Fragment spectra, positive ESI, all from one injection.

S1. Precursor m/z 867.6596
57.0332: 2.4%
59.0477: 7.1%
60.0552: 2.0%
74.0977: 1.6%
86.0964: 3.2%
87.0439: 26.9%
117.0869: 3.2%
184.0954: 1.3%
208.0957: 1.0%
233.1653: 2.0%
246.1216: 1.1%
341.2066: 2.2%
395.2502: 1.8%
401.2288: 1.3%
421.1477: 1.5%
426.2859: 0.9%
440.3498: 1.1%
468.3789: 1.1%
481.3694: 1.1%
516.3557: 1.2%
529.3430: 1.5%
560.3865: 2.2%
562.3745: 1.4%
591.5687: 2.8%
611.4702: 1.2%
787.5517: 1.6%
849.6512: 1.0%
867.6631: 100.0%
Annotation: Fragments with one fitting formula: 87.0439 C4H7O2+, 86.0964 C5H12N+, 74.0977 C4H12N+, 59.0477 C3H7O+, 57.0332 C3H5O+. RT = 5.2 min

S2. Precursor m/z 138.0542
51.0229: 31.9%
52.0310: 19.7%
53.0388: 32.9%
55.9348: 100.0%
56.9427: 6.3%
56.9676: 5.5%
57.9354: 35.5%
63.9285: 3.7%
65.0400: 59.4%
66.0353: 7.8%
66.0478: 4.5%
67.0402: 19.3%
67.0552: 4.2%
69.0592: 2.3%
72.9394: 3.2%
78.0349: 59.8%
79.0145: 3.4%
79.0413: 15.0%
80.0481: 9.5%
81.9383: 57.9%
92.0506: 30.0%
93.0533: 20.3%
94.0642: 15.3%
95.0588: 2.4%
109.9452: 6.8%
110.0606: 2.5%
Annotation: Composition C7H8NO2+; not identified further. Likely class: Pyridines and derivatives. Confidence 1.00. RT = 6.1 min.
Peaks:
51.0229: C4H3+ loss of C3H5NO2
53.0388: C4H5+ loss of C3H3NO2
65.0400: C5H5+ loss of C2H3NO2
67.0552: C5H7+ loss of C2HNO2
78.0349: C5H4N+ loss of C2H4O2
80.0481: C5H6N+ loss of C2H2O2
92.0506: C6H6N+ loss of CH2O2
94.0642: C6H8N+ loss of CO2

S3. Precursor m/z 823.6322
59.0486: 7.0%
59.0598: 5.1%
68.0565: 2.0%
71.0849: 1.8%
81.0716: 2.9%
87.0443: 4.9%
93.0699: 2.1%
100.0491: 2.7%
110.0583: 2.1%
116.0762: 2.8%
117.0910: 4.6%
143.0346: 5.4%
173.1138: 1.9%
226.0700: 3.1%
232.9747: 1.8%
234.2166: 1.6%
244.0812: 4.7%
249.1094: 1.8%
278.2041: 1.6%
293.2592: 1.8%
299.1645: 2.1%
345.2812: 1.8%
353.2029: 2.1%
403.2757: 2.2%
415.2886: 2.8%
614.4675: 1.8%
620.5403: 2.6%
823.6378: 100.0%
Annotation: Fragments with one fitting formula: 100.0491 C3H6N3O+, 93.0699 C7H9+, 87.0443 C4H7O2+, 71.0849 C5H11+, 59.0598 C2H7N2+, 59.0486 C3H7O+. RT = 4.9 min

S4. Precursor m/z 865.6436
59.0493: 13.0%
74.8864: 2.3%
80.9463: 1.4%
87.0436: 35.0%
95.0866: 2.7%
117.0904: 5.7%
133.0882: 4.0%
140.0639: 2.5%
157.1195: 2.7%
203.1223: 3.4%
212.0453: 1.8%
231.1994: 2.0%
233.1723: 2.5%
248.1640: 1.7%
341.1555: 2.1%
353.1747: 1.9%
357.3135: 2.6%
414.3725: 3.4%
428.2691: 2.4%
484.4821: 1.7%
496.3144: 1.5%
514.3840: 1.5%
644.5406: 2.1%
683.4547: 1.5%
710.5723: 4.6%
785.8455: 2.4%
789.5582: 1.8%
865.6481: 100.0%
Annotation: Fragments with one fitting formula: 95.0866 C7H11+, 87.0436 C4H7O2+, 59.0493 C3H7O+. RT = 5.0 min

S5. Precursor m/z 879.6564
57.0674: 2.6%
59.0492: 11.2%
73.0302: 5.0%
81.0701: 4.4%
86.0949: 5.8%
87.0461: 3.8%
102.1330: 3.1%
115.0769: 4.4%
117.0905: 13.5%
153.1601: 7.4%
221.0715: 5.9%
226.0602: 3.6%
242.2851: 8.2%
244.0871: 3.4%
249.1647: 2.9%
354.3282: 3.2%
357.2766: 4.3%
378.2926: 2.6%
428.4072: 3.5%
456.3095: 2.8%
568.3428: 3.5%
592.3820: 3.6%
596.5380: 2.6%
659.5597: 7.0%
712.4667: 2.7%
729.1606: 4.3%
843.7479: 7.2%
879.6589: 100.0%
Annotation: Fragments with one fitting formula: 86.0949 C5H12N+, 81.0701 C6H9+, 59.0492 C3H7O+. RT = 5.7 min

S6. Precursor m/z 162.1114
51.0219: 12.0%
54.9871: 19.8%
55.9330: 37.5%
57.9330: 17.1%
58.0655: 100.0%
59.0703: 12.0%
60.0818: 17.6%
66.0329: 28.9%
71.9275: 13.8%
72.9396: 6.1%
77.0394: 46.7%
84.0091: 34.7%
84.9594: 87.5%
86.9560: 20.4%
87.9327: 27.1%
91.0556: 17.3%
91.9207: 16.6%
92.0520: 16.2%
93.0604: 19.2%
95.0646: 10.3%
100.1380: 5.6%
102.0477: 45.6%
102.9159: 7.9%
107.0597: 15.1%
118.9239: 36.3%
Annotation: Ion formula probably C7H16NO3+. Some main peaks are unassigned, so the spectrum may be mixed. RT = 6.6 min

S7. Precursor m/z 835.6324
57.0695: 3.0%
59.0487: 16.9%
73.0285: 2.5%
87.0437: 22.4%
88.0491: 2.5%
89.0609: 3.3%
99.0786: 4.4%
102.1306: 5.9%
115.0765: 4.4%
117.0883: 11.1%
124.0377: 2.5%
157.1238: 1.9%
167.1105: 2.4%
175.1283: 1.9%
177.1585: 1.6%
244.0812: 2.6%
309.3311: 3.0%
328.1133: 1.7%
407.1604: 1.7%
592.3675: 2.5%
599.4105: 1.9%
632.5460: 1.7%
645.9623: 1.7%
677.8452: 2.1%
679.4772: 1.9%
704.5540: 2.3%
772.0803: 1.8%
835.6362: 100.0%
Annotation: Fragments with one fitting formula: 115.0765 C6H11O2+, 89.0609 C4H9O2+, 87.0437 C4H7O2+, 73.0285 C3H5O2+, 59.0487 C3H7O+, 57.0695 C4H9+. RT = 5.1 min

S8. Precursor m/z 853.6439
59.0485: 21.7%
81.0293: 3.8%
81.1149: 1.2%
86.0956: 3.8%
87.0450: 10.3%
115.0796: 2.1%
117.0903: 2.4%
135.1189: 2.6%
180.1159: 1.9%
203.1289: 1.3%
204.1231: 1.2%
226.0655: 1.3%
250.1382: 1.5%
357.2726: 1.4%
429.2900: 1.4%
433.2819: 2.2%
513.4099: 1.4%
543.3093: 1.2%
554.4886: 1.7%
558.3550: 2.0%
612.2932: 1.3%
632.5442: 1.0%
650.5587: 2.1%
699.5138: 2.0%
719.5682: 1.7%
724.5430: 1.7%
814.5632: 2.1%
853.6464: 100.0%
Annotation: Fragments with one fitting formula: 87.0450 C4H7O2+, 86.0956 C5H12N+, 59.0485 C3H7O+. RT = 4.9 min

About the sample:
Species named by the depositors: Marine sponges, algae and tunicates
Study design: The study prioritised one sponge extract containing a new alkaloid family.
Material: marine sponge n-BuOH extract
Extract: n-BuOH partition of EtOH extract
Method: UPLC-QTOF MS/MS, Agilent 6545
Data set: Marine Specimens Lab
